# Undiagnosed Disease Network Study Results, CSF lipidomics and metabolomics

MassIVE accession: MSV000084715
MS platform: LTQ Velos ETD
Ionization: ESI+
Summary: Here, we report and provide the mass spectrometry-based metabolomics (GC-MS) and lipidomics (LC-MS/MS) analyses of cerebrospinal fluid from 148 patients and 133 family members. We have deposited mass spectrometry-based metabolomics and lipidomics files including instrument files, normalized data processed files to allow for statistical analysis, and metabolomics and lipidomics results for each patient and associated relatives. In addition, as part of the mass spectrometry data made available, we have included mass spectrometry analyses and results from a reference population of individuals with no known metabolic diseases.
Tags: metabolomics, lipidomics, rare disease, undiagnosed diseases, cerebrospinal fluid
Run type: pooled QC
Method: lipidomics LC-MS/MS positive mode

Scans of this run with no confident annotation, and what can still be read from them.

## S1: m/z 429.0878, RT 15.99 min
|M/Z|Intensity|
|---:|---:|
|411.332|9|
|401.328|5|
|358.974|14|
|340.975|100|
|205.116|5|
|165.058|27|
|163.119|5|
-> Reads as siloxane background ion. This scan alone may not settle the call.

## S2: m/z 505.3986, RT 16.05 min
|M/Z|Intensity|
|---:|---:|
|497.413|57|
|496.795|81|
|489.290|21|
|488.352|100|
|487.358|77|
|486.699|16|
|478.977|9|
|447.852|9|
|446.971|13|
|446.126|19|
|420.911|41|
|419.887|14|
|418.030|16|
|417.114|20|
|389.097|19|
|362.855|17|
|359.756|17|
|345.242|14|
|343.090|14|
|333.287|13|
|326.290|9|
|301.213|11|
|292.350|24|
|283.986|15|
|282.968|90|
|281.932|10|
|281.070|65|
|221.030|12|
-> Ion formula probably C30H53N2O4+. This scan alone may not settle the call. Much of the strong signal is not assigned to this ion.

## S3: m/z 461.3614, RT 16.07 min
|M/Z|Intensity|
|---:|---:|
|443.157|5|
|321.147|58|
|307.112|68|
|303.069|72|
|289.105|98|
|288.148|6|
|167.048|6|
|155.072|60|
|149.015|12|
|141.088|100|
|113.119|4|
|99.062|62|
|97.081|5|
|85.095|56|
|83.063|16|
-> Ion formula C29H49O4+; adduct and structure open. This scan alone may not settle the call. Much of the strong signal is not assigned to this ion.

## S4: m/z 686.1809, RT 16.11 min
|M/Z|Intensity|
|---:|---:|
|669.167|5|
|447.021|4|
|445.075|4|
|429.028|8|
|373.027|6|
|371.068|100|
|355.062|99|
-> Reads as siloxane background ion. This scan alone may not settle the call.

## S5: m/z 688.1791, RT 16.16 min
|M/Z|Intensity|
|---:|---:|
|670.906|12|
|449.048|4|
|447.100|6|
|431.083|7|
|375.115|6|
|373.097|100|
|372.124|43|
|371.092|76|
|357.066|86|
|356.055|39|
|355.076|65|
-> Reads as siloxane background ion. This scan alone may not settle the call.

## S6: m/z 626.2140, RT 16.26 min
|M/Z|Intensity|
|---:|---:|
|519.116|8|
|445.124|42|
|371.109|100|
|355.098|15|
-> Reads as siloxane background ion. This scan alone may not settle the call.

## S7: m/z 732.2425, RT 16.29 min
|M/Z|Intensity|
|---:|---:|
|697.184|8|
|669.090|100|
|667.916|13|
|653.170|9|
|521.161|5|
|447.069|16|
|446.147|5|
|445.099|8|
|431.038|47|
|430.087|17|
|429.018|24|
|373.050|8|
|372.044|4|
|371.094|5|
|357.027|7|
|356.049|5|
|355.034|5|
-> Reads as siloxane background ion. This scan alone may not settle the call.

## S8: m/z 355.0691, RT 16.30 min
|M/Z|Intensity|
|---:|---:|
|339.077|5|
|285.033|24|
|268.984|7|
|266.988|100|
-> Reads as siloxane background ion. This scan alone may not settle the call.

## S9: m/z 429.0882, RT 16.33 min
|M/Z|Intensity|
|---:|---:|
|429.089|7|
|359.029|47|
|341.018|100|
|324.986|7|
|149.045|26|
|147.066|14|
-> Reads as siloxane background ion.

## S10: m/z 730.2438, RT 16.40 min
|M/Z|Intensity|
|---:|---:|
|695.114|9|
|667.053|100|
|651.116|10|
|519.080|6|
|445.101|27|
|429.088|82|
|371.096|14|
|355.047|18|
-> Reads as siloxane background ion. This scan alone may not settle the call.

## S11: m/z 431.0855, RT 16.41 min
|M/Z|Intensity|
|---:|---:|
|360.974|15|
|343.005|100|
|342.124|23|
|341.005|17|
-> Unassigned.

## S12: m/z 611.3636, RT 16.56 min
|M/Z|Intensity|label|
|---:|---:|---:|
|555.302|24|C36H44O3P+ (C4H8 lost)|
|499.239|100|C32H36O3P+ (C8H16 lost)|
|443.177|13|C28H28O3P+ (C12H24 lost)|
-> Ion formula probably C40H52O3P+.
Chance of each structure for C40H51O3P [M+H]+: CC(C)(C)c1ccc(OP(Oc2ccc(-c3ccccc3)cc2)Oc2ccc(C(C)(C)C)cc2C(C)(C)C)c(C(C)(C)C)c1 (in silico) (0.10) | not listed (0.90)

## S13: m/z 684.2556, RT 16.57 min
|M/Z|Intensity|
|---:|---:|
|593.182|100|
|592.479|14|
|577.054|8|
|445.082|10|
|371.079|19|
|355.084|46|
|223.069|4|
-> Reads as siloxane background ion. This scan alone may not settle the call.

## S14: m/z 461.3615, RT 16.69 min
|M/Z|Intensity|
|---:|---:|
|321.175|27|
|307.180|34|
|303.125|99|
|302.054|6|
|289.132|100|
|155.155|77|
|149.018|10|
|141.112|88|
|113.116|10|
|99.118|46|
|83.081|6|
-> Ion formula C29H49O4+; adduct and structure open. This scan alone may not settle the call. Much of the strong signal is not assigned to this ion.

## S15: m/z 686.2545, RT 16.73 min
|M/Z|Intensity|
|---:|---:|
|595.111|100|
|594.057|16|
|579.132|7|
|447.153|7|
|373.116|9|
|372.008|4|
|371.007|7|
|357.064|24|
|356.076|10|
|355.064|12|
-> Reads as siloxane background ion. This scan alone may not settle the call.

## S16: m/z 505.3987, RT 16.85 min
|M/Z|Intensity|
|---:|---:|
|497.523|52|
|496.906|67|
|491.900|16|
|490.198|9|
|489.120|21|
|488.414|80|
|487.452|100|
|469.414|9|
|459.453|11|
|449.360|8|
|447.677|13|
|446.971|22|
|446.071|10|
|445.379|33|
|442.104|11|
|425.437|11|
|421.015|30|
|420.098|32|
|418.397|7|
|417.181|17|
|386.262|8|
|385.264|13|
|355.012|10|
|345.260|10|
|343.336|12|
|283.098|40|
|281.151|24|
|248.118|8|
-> Ion formula probably C30H53N2O4+. This scan alone may not settle the call. Much of the strong signal is not assigned to this ion.

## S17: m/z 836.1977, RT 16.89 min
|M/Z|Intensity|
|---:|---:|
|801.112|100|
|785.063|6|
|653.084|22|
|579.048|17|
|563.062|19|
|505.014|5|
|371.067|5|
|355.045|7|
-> Reads as siloxane background ion. This scan alone may not settle the call.

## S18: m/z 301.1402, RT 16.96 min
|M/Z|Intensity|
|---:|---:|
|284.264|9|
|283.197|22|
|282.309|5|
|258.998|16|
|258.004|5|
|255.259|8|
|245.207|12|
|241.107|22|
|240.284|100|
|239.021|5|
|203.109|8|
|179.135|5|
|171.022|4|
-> Ion formula C16H22NaO4+; adduct and structure open. This ion alone may not settle the call.

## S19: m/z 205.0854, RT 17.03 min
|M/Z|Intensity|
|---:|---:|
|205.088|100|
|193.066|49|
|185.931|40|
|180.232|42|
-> Ion formula probably C12H13O3+. This scan alone may not settle the call.
